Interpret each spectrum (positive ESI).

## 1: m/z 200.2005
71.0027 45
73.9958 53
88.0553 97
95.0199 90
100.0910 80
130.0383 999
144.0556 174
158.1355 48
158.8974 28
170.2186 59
Best ion formula, uncertain: C12H26NO+. Some main peaks are unassigned, so the spectrum may be mixed. The spectrum may be mixed. Retention 4839 s. CE 35.

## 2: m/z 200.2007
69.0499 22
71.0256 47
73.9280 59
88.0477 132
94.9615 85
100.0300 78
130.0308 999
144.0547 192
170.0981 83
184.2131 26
Best ion formula, uncertain: C12H26NO+. Some main peaks are unassigned, so the spectrum may be mixed. Retention 4840 s. CE 35.

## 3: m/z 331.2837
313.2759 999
Best ion formula, uncertain: C19H39O4+. Retention 4857 s. CE 35.

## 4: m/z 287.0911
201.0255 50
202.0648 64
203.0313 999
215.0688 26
Best ion formula, uncertain: C16H15O5+. This scan alone may not settle the call. Some main peaks are unassigned, so the spectrum may be mixed. Retention 4860 s. CE 35.

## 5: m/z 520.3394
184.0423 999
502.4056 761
Best ion formula, uncertain: C26H51NO7P+. This scan alone may not settle the call. The spectrum may be mixed. Retention 4863 s. CE 35.

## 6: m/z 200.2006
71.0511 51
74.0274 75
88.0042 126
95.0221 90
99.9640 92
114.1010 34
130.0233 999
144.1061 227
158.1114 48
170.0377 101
Best ion formula, uncertain: C12H26NO+. Some main peaks are unassigned, so the spectrum may be mixed. Retention 4864 s. CE 35.

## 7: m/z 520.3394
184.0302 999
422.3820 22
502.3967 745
A weak lead: LPC 18:2, C26H51NO7P, [M]+. Retention 4865 s. CE 35.

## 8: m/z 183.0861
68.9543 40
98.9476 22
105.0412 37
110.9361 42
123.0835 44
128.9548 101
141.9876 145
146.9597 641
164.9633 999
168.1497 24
Best ion formula, uncertain: C6H15O6+. Some main peaks are unassigned, so the spectrum may be mixed. Retention 4865 s. CE 35.

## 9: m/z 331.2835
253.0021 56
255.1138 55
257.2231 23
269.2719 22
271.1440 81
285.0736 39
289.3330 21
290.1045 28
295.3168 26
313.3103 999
Best ion formula, uncertain: C19H39O4+. This scan alone may not settle the call. Some main peaks are unassigned, so the spectrum may be mixed. Retention 4866 s. CE 35.

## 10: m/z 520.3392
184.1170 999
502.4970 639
Best ion formula, uncertain: C26H51NO7P+. This scan alone may not settle the call. Some main peaks are unassigned, so the spectrum may be mixed. Retention 4866 s. CE 35.

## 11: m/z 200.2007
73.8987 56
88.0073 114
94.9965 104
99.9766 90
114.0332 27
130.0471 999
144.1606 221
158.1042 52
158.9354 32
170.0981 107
Best ion formula, uncertain: C12H26NO+. Some main peaks are unassigned, so the spectrum may be mixed. Retention 4867 s. CE 35.

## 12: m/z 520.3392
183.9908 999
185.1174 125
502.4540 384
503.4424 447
Best ion formula, uncertain: C26H51NO7P+. This scan alone may not settle the call. Retention 4867 s. CE 35.

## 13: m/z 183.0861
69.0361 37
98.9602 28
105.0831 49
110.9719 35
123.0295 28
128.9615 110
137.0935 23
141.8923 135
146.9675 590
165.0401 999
Best ion formula, uncertain: C6H15O6+. This scan alone may not settle the call. Some main peaks are unassigned, so the spectrum may be mixed. Retention 4869 s. CE 35.

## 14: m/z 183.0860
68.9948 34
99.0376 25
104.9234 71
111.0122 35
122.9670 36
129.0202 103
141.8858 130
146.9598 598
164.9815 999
Best ion formula, uncertain: C6H15O6+. This scan alone may not settle the call. Some main peaks are unassigned, so the spectrum may be mixed. Retention 4871 s. CE 35.

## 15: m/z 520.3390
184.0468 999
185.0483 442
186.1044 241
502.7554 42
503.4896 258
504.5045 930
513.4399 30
Best ion formula, uncertain: C26H51NO7P+. This scan alone may not settle the call. Retention 4873 s. CE 35.

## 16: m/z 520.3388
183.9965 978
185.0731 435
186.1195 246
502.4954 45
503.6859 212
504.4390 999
Best ion formula, uncertain: C26H51NO7P+. This scan alone may not settle the call. Some main peaks are unassigned, so the spectrum may be mixed. Retention 4874 s. CE 35.

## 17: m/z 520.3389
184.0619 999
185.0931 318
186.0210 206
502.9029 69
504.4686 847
Best ion formula, uncertain: C26H51NO7P+. This scan alone may not settle the call. Retention 4876 s. CE 35.

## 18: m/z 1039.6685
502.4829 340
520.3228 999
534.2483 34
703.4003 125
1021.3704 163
Best ion formula, uncertain: C52H101N2O14P2+. This ion alone may not settle the call. Some main peaks are unassigned, so the spectrum may be mixed. Retention 4877 s. CE 35.

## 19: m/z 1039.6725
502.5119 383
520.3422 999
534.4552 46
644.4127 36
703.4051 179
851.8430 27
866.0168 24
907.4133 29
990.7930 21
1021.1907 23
Best ion formula, uncertain: C52H101N2O14P2+. This ion alone may not settle the call. Some main peaks are unassigned, so the spectrum may be mixed. Retention 4879 s. CE 35.

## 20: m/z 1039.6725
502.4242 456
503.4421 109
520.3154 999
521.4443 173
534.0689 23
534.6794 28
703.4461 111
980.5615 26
Best ion formula, uncertain: C52H101N2O14P2+. This ion alone may not settle the call. Some main peaks are unassigned, so the spectrum may be mixed. Retention 4880 s. CE 35.

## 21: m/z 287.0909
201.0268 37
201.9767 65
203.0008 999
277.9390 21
The ion is C16H15O5+. This scan alone may not settle the call. Some main peaks are unassigned, so the spectrum may be mixed. Retention 4881 s. CE 35.

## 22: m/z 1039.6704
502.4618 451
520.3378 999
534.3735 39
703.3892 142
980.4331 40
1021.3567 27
Best ion formula, uncertain: C52H101N2O14P2+. This ion alone may not settle the call. Some main peaks are unassigned, so the spectrum may be mixed. Retention 4881 s. CE 35.

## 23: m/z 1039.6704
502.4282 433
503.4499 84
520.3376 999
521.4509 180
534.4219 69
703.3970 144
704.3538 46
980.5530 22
Best ion formula, uncertain: C52H101N2O14P2+. This ion alone may not settle the call. Some main peaks are unassigned, so the spectrum may be mixed. Retention 4882 s. CE 35.

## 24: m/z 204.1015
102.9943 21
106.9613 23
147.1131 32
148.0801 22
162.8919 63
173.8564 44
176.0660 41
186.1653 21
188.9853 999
Best ion formula, uncertain: C12H14NO2+. This scan alone may not settle the call. Some main peaks are unassigned, so the spectrum may be mixed. Retention 4887 s. CE 35.

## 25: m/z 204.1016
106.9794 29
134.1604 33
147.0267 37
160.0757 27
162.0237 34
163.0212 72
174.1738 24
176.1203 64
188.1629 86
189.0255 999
Best ion formula, uncertain: C12H14NO2+. This scan alone may not settle the call. Some main peaks are unassigned, so the spectrum may be mixed. Retention 4888 s. CE 35.

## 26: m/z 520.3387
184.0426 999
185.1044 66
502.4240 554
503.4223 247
Best ion formula, uncertain: C26H51NO7P+. This scan alone may not settle the call. Retention 4895 s. CE 35.

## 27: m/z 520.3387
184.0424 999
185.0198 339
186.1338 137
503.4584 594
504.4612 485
Best ion formula, uncertain: C26H51NO7P+. This scan alone may not settle the call. Retention 4899 s. CE 35.

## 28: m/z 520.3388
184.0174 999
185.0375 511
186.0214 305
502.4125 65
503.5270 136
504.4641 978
Best ion formula, uncertain: C26H51NO7P+. This scan alone may not settle the call. Retention 4901 s. CE 35.

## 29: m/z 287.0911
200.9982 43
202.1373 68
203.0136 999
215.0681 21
Ranked ion formulas (unconfirmed): C16H15O5+, score 0.79. Top candidate: [M+H]+ of C16H14O5. Retention 4908 s. CE 35.

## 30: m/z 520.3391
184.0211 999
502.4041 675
Best ion formula, uncertain: C26H51NO7P+. This scan alone may not settle the call. Some main peaks are unassigned, so the spectrum may be mixed. Retention 4914 s. CE 35.

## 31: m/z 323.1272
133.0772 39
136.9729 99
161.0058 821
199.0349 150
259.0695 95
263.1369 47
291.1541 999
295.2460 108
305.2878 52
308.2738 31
Best ion formula, uncertain: C20H19O4+. This scan alone may not settle the call. Some main peaks are unassigned, so the spectrum may be mixed. Retention 4917 s. CE 35.

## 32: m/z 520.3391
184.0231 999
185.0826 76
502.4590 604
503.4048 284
Best ion formula, uncertain: C26H51NO7P+. This scan alone may not settle the call. Retention 4918 s. CE 35.

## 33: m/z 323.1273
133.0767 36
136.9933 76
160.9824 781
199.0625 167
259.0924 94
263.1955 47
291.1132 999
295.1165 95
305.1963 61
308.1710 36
Best ion formula, uncertain: C20H19O4+. This scan alone may not settle the call. Some main peaks are unassigned, so the spectrum may be mixed. Retention 4920 s. CE 35.

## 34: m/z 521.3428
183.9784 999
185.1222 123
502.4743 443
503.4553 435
Best ion formula, uncertain: C26H51NO7P+. What was isolated is the M+1 isotope of that ion. The spectrum may be mixed. Retention 4922 s. CE 35.

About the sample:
Listed for the study as a whole: Petroselinum crispum, blank sample
Mass spectrometer: LTQ-FT (Thermo Fisher Scientific)
Run details: organism: Petroselinum crispum; treatment: cultivation shelf grown; tissue: shoot
Project: LC-MS analysis of parsley
Accession: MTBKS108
